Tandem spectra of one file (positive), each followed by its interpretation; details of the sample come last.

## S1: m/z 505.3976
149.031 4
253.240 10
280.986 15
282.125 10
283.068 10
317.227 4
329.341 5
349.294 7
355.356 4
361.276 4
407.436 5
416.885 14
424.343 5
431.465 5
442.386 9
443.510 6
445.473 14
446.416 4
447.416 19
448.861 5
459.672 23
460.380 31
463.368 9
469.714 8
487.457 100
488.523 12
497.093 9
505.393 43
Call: Tentative composition C30H53N2O4+. A better scan would help confirm this. Some main peaks are unassigned, so the spectrum may be mixed. Elutes at 62.1 min.

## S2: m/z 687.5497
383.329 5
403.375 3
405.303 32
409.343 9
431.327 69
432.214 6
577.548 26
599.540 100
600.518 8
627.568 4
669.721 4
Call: Ion formula C41H76NaO6+; adduct and structure open. A better scan would help confirm this. Elutes at 63.4 min.

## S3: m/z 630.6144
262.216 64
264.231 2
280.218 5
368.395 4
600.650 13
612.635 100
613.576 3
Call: Tentative composition C42H80NO2+. A better scan would help confirm this. Some main peaks are unassigned, so the spectrum may be mixed. Elutes at 62.9 min.

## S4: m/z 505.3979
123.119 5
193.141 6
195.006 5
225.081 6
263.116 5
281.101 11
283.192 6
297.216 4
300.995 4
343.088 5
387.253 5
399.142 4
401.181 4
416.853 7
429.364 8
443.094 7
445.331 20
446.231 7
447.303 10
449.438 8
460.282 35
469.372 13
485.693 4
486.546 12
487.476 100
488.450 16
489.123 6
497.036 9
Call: Likely siloxane background ion. A better scan would help confirm this. Estimated probability 0.93. Elutes at 63.2 min.

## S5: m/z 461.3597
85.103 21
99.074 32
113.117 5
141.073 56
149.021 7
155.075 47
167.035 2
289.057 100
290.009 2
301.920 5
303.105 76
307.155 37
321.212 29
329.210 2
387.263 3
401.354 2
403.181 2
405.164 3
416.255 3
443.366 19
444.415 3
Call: Ion formula C29H49O4+; adduct and structure open. A better scan would help confirm this. Some main peaks are unassigned, so the spectrum may be mixed. Elutes at 63.0 min.

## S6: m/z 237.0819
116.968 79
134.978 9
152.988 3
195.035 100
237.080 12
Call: Probably not a sample metabolite as such: calcium adduct ion, CaC8H21O3S+. Estimated probability 0.93. Elutes at 63.4 min.

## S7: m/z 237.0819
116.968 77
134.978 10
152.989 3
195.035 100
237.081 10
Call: Probably not a sample metabolite as such: calcium adduct ion, CaC8H21O3S+. Estimated probability 0.93. Elutes at 62.3 min.

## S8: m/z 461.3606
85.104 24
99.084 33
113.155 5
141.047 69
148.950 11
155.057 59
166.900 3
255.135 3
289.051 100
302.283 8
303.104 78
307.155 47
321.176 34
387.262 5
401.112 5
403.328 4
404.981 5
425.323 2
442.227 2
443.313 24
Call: Ion formula C29H49O4+; adduct and structure open. A better scan would help confirm this. Some main peaks are unassigned, so the spectrum may be mixed. Elutes at 64.0 min.

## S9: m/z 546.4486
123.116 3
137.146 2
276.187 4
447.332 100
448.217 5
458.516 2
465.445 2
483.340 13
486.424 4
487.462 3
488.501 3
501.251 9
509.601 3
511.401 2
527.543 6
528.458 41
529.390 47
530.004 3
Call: Tentative composition C34H60NO4+. A better scan would help confirm this. Elutes at 63.4 min.

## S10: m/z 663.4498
439.201 14 C26H32O4P+
495.263 100 C30H40O4P+
551.326 63 C34H48O4P+
607.388 15 C38H56O4P+ loss of C4H8
Call: Likely Tris(2,4-di-tert-butylphenyl)phosphate, CC(C)(C)c1ccc(OP(=O)(Oc2ccc(C(C)(C)C)cc2C(C)(C)C)Oc2ccc(C(C)(C)C)cc2C(C)(C)C)c(C(C)(C)C)c1 (C42H63O4P, [M+H]+). Estimated probability 0.80. Elutes at 62.5 min.
Ranked candidates for C42H63O4P [M+H]+: Tris(2,4-di-tert-butylphenyl)phosphate, CC(C)(C)c1ccc(OP(=O)(Oc2ccc(C(C)(C)C)cc2C(C)(C)C)Oc2ccc(C(C)(C)C)cc2C(C)(C)C)c(C(C)(C)C)c1: 80% | tris(3,5-ditert-butylphenyl) phosphate, CC(C)(C)c1cc(OP(=O)(Oc2cc(C(C)(C)C)cc(C(C)(C)C)c2)Oc2cc(C(C)(C)C)cc(C(C)(C)C)c2)cc(C(C)(C)C)c1: 4% | not listed: 16%

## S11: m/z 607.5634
95.085 61 C7H11+
97.101 32 C7H13+
99.116 1
109.101 44 C8H13+
111.116 17 C8H15+
123.116 25 C9H15+
125.132 4 C9H17+
137.132 12 C10H17+
151.148 5 C11H19+
165.163 2
179.178 2
193.194 2
249.257 6 C18H33+
267.267 19 C18H35O+
495.264 2
607.563 100 C39H75O4+ precursor
Call: Ion formula C39H75O4+; adduct and structure open. Class: Glycerolipids. Estimated probability 1.00. Elutes at 63.6 min.

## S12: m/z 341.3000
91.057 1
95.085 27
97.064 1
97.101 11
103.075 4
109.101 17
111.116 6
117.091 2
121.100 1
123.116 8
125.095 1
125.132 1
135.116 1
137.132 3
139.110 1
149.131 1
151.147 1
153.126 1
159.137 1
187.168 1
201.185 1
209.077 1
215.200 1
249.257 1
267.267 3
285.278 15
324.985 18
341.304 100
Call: Low-mass fragments fit 137.132 C10H17+, 135.116 C10H15+, 123.116 C9H15+, 117.091 C6H13O2+, 111.116 C8H15+, 109.101 C8H13+, 103.075 C5H11O2+, 97.101 C7H13+, 95.085 C7H11+. Elutes at 63.7 min.

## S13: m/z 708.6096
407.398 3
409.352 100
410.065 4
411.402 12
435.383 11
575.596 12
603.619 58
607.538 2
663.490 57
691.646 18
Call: Ion formula C43H82NO6+; adduct and structure open. A better scan would help confirm this. Elutes at 63.7 min.

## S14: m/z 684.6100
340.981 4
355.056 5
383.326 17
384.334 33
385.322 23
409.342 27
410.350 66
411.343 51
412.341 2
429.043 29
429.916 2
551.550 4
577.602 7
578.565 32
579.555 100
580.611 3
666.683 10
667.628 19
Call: Tentative composition C41H82NO6+. Elutes at 63.3 min.

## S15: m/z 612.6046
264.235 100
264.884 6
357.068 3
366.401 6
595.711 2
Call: Tentative composition C42H78NO+. This ion alone may not settle the call. Elutes at 62.1 min.

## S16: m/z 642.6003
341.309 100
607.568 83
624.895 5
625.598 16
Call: Ion formula C39H80NO5+; adduct and structure open. Elutes at 63.6 min.

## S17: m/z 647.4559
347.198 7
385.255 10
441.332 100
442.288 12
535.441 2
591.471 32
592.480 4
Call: Ion formula C42H64O3P+; adduct and structure open. A better scan would help confirm this. Elutes at 63.6 min.

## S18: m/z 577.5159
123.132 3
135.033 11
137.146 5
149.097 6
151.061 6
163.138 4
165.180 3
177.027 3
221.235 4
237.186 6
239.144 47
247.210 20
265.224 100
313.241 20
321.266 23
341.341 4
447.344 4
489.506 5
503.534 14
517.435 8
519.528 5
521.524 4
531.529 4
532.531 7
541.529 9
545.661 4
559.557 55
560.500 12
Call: Ion formula C37H69O4+; adduct and structure open. A better scan would help confirm this. Elutes at 63.5 min.

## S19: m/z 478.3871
97.064 34 C6H9O+
99.044 25 C5H7O2+
100.112 100 C6H14N+
109.101 45 C8H13+
113.059 26 C6H9O2+
123.080 43 C8H11O+
166.979 16
182.777 17
225.842 16
232.746 17
235.763 19
236.224 20
358.137 17
419.250 42
Call: Tentative composition C29H52NO4+. Estimated probability 0.76. Elutes at 62.7 min.

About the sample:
Organism or sample type: Mus musculus
Acquired on: LTQ Orbitrap Velos
Study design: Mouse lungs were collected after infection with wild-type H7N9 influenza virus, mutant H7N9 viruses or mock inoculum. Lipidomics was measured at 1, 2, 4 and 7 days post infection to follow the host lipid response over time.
Material: lung
Time: 4 days
Method: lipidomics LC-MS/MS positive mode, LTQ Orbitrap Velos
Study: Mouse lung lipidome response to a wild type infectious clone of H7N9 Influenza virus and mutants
Tags: omics, lipidomics, H7N9
